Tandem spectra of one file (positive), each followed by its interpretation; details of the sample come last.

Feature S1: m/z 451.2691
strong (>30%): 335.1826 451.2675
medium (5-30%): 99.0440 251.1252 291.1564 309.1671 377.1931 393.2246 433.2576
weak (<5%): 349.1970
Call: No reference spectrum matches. No confident formula. Mass differences fit H2O to 433.2576. Fragments with one fitting formula: 99.0440 C5H7O2+. RT 4.1 min.

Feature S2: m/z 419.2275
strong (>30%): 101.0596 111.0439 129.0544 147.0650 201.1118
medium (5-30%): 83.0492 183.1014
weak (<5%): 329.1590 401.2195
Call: Assigned ions: 201.1118 C10H17O4+, 129.0544 C6H9O3+. Tentatively (AA-BD)2 linear, O=C(O)CCCCC(=O)OCCCCOC(=O)CCCCC(=O)OCCCCO (C20H34O9, [M+H]+). Class: Hydroxy acids and derivatives. RT 4.1 min.
Candidates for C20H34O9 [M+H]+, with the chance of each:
- (AA-BD)2 linear, O=C(O)CCCCC(=O)OCCCCOC(=O)CCCCC(=O)OCCCCO, p=0.61
- other, p=0.39

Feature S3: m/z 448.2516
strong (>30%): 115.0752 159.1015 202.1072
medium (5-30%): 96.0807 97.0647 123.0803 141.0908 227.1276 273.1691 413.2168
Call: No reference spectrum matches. Formula candidates: C19H39NNaO9+ (94% of fragment height). Fragments with one fitting formula: 159.1015 C8H15O3+, 141.0908 C8H13O2+, 123.0803 C8H11O+, 115.0752 C6H11O2+, 97.0647 C6H9O+, 96.0807 C6H10N+. RT 4.1 min.

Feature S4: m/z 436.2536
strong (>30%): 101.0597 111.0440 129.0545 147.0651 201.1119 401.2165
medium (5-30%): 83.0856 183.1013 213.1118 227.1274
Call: Fragments: 201.1119 C10H17O4+, 129.0545 C6H9O3+, 111.0440 C6H7O2+. Tentatively (AA-BD)2 linear, O=C(O)CCCCC(=O)OCCCCOC(=O)CCCCC(=O)OCCCCO (C20H34O9, [M+NH4]+). RT 4.1 min.
Candidates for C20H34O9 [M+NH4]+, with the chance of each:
- (AA-BD)2 linear, O=C(O)CCCCC(=O)OCCCCOC(=O)CCCCC(=O)OCCCCO, p=0.60
- other, p=0.40

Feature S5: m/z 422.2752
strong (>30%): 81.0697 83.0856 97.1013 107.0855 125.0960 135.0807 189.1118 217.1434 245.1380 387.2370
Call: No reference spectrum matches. Formula candidates: C20H40NO8+ (87% of fragment height). Assuming C20H40NO8+: fragments: 217.1434 C11H21O4+, 125.0960 C8H13O+. Mass differences fit H2O + NH3 to 387.2370. RT 4.1 min.

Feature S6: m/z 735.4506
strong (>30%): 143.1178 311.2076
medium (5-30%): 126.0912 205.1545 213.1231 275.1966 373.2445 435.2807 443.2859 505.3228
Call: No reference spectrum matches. Formula candidates: C36H64N4NaO10+ (97% of fragment height). Fragments with one fitting formula: 143.1178 C7H15N2O+, 126.0912 C7H12NO+. RT 4.2 min.

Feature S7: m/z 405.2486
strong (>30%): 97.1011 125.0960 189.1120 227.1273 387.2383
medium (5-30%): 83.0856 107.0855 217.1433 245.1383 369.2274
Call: Fragment formulas: 125.0960 C8H13O+, 97.1011 C7H13+. Best ion formula, uncertain: C20H37O8+. RT 4.2 min.

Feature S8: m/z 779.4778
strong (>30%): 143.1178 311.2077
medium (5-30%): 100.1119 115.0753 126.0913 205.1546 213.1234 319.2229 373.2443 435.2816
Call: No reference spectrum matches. No confident formula. Fragments with one fitting formula: 143.1178 C7H15N2O+, 126.0913 C7H12NO+, 115.0753 C6H11O2+, 100.1119 C6H14N+. RT 4.2 min.

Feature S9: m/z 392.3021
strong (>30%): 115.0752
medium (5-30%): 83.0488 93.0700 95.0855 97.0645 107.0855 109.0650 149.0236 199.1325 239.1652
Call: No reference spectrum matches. Formula candidates: C20H42NO6+ (85% of fragment height). Fragments with one fitting formula: 115.0752 C6H11O2+, 109.0650 C7H9O+, 107.0855 C8H11+, 97.0645 C6H9O+, 95.0855 C7H11+, 93.0700 C7H9+, 83.0488 C5H7O+. RT 4.2 min.

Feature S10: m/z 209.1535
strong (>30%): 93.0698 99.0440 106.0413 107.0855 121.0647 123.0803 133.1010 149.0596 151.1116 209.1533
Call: Peaks explained: 151.1116 C10H15O+, 123.0803 C8H11O+, 121.0647 C8H9O+, 99.0440 C5H7O2+. Ion C13H21O2+, likely [M+H]+ of C13H20O2; structure open. RT 4.2 min.

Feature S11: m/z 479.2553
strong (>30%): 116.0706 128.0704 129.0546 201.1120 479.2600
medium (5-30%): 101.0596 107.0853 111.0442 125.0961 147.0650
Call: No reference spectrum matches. Formula candidates: C28H35N2O5+ (96% of fragment height). Fragments with one fitting formula: 129.0546 C6H9O3+, 128.0704 C6H10NO2+, 125.0961 C8H13O+, 116.0706 C5H10NO2+, 111.0442 C6H7O2+, 107.0853 C8H11+, 101.0596 C5H9O2+. RT 4.2 min.

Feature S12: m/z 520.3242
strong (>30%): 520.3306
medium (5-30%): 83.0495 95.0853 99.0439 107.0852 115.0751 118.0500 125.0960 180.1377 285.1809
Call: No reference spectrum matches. No confident formula. Fragments with one fitting formula: 125.0960 C8H13O+, 118.0500 C4H8NO3+, 115.0751 C6H11O2+, 107.0852 C8H11+, 99.0439 C5H7O2+, 95.0853 C7H11+, 83.0495 C5H7O+. RT 4.2 min.

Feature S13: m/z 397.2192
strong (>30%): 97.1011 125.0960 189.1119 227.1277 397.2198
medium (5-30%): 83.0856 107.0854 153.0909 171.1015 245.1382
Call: Best ion formula, uncertain: C19H34NaO7+. Another ion of the same compound would help confirm this. RT 4.3 min.

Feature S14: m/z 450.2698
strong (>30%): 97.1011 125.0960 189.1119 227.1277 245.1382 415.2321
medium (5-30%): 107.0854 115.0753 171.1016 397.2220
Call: Best ion formula, uncertain: C21H40NO9+. RT 4.3 min.

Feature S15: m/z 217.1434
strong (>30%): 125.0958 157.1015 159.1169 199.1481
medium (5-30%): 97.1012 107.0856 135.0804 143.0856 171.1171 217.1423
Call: Fragment formulas: 125.0958 C8H13O+, 97.1012 C7H13+. Ion C11H21O4+, likely [M+H]+ of C11H20O4; structure open. RT 4.3 min.

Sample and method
Species named by the depositors: Homo sapiens
Acquired on: Q Exactive
Extract: ethanol
Material: surface swab
Setting: house
Project: Homechem LCMS data
Accession: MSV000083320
